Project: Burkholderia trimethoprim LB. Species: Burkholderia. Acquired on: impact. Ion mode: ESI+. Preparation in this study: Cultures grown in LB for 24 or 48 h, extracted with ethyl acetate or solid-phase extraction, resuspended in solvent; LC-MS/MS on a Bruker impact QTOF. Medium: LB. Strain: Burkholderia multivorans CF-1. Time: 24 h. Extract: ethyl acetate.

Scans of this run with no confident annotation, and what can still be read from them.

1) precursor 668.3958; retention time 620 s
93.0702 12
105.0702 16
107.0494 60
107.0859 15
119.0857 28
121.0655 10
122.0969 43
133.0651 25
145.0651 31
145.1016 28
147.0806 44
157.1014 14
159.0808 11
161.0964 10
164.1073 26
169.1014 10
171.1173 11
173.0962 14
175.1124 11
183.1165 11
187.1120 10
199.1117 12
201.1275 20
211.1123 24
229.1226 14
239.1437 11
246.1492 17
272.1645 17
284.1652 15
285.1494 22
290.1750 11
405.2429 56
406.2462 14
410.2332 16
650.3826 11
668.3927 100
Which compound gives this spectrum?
Neutral losses: H2O to 650.3826. Ranked ion formulas (unconfirmed): C35H59NO9P+ (100% of fragment height); C42H54NO6+ (96% of fragment height). If right, neutral C35H58NO9P, [M+H]+. Assuming C35H59NO9P+: main product ions: 650.3826 C35H57NO8P+, 410.2332 C18H37NO7P+, 405.2429 C20H38O6P+, 290.1750 C17H24NO3+, 246.1492 C15H20NO2+, 211.1123 C15H15O+, 201.1275 C14H17O+, 187.1120 C13H15O+, 175.1124 C12H15O+, 173.0962 C12H13O+, 171.1173 C13H15+, 169.1014 C13H13+, 164.1073 C10H14NO+, 161.0964 C11H13O+, 159.0808 C11H11O+, 157.1014 C12H13+, 147.0806 C10H11O+, 145.1016 C11H13+, 145.0651 C10H9O+, 133.0651 C9H9O+, 122.0969 C8H12N+, 121.0655 C8H9O+, 119.0857 C9H11+, 107.0859 C8H11+, 107.0494 C7H7O+, 105.0702 C8H9+, 93.0702 C7H9+.

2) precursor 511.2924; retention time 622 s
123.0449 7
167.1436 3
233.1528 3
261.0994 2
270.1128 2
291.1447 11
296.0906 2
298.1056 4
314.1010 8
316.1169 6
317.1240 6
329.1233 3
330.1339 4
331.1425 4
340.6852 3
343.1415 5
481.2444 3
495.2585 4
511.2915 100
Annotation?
Ranked ion formulas (unconfirmed): C27H43O9+ (96% of fragment height).

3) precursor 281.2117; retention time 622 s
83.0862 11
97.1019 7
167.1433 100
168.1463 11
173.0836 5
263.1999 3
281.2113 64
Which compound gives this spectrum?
Ion C17H29O3+, likely [M+H]+ of C17H28O3; structure open. Estimated probability 0.72.
Assigned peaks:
- 281.2113 precursor
- 167.1433 C11H19O+
- 97.1019 C7H13+
- 83.0862 C6H11+

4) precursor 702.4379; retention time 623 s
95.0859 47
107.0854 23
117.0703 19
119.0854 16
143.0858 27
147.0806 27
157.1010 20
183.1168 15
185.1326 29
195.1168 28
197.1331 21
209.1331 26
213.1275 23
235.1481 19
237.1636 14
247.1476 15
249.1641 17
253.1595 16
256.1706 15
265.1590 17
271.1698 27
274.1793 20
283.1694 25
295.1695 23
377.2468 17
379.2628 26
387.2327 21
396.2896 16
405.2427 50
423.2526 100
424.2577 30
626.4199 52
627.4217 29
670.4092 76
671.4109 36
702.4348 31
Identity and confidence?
Neutral losses: CH4O to 670.4092. Ranked ion formulas (unconfirmed): C36H65NO10P+ (100% of fragment height).

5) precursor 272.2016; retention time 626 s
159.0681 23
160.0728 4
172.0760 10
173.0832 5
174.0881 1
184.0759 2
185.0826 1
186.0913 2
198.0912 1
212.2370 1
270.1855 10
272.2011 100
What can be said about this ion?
[M+H]+ of C18H25NO; best candidate, uncertain: 2-Nonylquinolin-4(1h)-One, CCCCCCCCCc1cc(=O)c2ccccc2[nH]1. Class: Quinolines and derivatives. Estimated probability 0.65.
Chance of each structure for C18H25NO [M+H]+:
- 2-Nonylquinolin-4(1h)-One, CCCCCCCCCc1cc(=O)c2ccccc2[nH]1 (65%)
- 3-methyl-2-octyl-1H-quinolin-4-one, CCCCCCCCc1[nH]c2ccccc2c(=O)c1C (4%)
- not listed (31%)
Assigned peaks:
- 272.2011 precursor
- 186.0913 C12H12NO+ (C6H14 lost)
- 172.0760 C11H10NO+

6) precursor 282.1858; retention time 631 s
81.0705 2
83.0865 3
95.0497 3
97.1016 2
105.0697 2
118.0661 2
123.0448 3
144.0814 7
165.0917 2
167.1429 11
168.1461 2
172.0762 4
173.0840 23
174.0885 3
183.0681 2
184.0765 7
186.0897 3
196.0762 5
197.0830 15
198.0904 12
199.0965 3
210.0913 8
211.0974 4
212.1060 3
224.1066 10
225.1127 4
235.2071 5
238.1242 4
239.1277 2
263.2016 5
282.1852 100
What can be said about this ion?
Ion C19H24NO+, likely [M+H]+ of C19H23NO; structure open. Estimated probability 0.81.
Chance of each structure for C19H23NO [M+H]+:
- 3-methyl-2-[(1E,3E)-nona-1,3-dienyl]-1H-quinolin-4-one, CCCCCC=CC=Cc1[nH]c2ccccc2c(=O)c1C (47%)
- CCCCCC=CC=Cc1cc(=O)c2ccccc2n1C (in silico) (3%)
- not listed (50%)
Assigned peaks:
- 282.1852 precursor
- 238.1242 C16H16NO+ (C3H8 lost)
- 224.1066 C15H14NO+ (C4H10 lost)
- 212.1060 C14H14NO+ (C5H10 lost)
- 210.0913 C14H12NO+ (C5H12 lost)
- 198.0904 C13H12NO+ (C6H12 lost)
- 196.0762 C13H10NO+ (C6H14 lost)
- 184.0765 C12H10NO+ (C7H14 lost)
- 172.0762 C11H10NO+
- 167.1429 C11H19O+
- 144.0814 C10H10N+
- 118.0661 C8H8N+
- 105.0697 C8H9+
- 97.1016 C7H13+
- 95.0497 C6H7O+
- 83.0865 C6H11+
- 81.0705 C6H9+

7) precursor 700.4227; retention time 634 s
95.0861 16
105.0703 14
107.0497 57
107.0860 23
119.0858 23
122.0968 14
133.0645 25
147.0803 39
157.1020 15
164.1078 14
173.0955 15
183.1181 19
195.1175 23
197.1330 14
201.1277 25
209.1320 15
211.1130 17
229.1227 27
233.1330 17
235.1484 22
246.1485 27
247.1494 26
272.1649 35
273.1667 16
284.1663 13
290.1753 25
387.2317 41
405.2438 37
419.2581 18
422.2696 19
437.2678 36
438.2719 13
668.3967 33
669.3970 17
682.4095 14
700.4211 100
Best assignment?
Neutral losses: H2O to 682.4095, CH4O to 668.3967. By mass alone: 157.1020 C12H13+, 107.0860 C8H11+, 95.0861 C7H11+. Ranked ion formulas (unconfirmed): C43H58NO7+ (100% of fragment height).

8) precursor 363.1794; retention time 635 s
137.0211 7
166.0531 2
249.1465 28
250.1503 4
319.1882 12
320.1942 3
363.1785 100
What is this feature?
Ion C18H28NaO6+, likely [M+Na]+ of C18H28O6; structure open. Estimated probability 0.81.
Assigned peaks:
- 363.1785 precursor
- 319.1882 C17H28NaO4+ (CO2 lost)
- 249.1465 C13H22NaO3+
- 137.0211 C5H6NaO3+

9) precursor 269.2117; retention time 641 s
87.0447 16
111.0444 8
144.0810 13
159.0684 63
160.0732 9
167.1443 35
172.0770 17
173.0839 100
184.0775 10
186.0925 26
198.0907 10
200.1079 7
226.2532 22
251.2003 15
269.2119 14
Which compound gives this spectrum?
Neutral losses: H2O to 251.2003. By mass alone: 87.0447 C4H7O2+.

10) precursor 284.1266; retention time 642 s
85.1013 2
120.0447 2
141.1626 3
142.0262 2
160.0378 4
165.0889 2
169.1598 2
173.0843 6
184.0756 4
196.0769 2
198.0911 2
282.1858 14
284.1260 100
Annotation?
Ion C15H19NNaO3+, likely [M+Na]+ of C15H19NO3; structure open. Another ion of the same compound would help confirm this. Estimated probability 0.77.
Assigned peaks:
- 284.1260 precursor
- 196.0769 C13H10NO+ (C2H9NaO2 lost)
- 165.0889 C8H14NaO2+
- 160.0378 C7H7NNaO2+
- 142.0262 C7H5NNaO+
- 120.0447 C7H6NO+
- 85.1013 C6H13+

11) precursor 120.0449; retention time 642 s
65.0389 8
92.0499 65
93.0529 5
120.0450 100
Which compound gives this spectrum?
Likely 2-Aminobenzoic acid, Nc1ccccc1C(=O)O or a close isomer (C7H7NO2, [M+H-H2O]+). Estimated probability 0.74.
Chance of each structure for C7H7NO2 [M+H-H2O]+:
- 2-Aminobenzoic acid, Nc1ccccc1C(=O)O (47%)
- not listed (53%)
Assigned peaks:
- 120.0450 precursor
- 92.0499 C6H6N+ (CO lost)
- 65.0389 C5H5+ (C2HNO lost)

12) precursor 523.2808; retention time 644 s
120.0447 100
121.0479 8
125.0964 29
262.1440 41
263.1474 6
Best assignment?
Tentative composition C30H39N2O6+. Estimated probability 0.80.
Assigned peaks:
- 262.1440 C15H20NO3+
- 125.0964 C8H13O+
- 120.0447 C7H6NO+

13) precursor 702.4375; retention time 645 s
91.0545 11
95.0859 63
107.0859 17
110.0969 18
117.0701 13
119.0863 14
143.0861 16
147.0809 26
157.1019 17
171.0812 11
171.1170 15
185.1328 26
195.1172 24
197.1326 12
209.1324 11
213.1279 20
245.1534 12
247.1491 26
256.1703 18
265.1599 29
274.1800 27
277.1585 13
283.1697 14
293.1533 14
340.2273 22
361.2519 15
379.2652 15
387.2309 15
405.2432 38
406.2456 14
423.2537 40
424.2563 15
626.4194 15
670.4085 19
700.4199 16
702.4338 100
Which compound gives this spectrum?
Neutral losses: CH4O to 670.4085. By mass alone: 157.1019 C12H13+, 119.0863 C9H11+, 110.0969 C7H12N+, 95.0859 C7H11+. Ranked ion formulas (unconfirmed): C36H65NO10P+ (100% of fragment height).

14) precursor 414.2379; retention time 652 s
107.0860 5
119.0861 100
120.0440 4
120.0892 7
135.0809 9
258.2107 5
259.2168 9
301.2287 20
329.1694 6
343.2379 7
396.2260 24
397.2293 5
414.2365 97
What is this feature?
Neutral losses: H2O to 396.2260. By mass alone: 119.0861 C9H11+.

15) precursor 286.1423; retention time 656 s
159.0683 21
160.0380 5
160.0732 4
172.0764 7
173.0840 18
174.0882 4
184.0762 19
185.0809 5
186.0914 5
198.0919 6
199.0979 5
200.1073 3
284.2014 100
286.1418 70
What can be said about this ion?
Tentative composition C15H21NNaO3+. A better scan would help confirm this.

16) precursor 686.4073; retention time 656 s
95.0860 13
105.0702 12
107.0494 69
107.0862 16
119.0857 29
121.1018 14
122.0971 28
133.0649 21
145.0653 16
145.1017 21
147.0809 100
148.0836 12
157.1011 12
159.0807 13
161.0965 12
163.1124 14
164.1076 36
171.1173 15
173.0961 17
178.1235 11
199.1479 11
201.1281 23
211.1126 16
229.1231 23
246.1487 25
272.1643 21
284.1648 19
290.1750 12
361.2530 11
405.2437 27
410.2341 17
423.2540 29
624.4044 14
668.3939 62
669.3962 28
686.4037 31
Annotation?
Neutral losses: H2O to 668.3939. Ranked ion formulas (unconfirmed): C42H56NO7+ (95% of fragment height). If right, neutral C42H55NO7, [M+H]+. Assuming C42H56NO7+: fragment formulas: 668.3939 C42H54NO6+, 624.4044 C41H54NO4+, 423.2540 C27H35O4+, 410.2341 C25H32NO4+, 405.2437 C27H33O3+, 361.2530 C26H33O+, 290.1750 C17H24NO3+, 284.1648 C18H22NO2+, 272.1643 C17H22NO2+, 246.1487 C15H20NO2+, 229.1231 C15H17O2+, 211.1126 C15H15O+, 201.1281 C14H17O+, 199.1479 C15H19+, 178.1235 C11H16NO+, 173.0961 C12H13O+, 171.1173 C13H15+, 164.1076 C10H14NO+, 163.1124 C11H15O+, 161.0965 C11H13O+, 159.0807 C11H11O+, 157.1011 C12H13+, 147.0809 C10H11O+, 145.1017 C11H13+, 145.0653 C10H9O+, 133.0649 C9H9O+, 122.0971 C8H12N+, 121.1018 C9H13+, 119.0857 C9H11+, 107.0862 C8H11+, 107.0494 C7H7O+, 105.0702 C8H9+, 95.0860 C7H11+.
